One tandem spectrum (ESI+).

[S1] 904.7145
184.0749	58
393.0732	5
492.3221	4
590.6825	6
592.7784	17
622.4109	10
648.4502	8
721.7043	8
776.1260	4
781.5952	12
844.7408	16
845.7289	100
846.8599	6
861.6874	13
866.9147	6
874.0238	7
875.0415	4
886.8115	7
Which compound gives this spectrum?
Best ion formula, uncertain: C54H99NO7P+. Retention 66.6 min.

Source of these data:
Organism or sample type: Homo sapiens
MS platform: LTQ Orbitrap Velos
Study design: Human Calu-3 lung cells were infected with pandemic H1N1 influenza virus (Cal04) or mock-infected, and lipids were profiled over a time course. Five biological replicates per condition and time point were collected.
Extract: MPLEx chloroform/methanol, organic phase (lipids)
Strain: Calu-3
Time: 48 h
Material: cultured lung cells, lipid extract
Method: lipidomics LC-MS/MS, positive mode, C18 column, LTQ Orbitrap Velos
Treatment: mock infection
Project: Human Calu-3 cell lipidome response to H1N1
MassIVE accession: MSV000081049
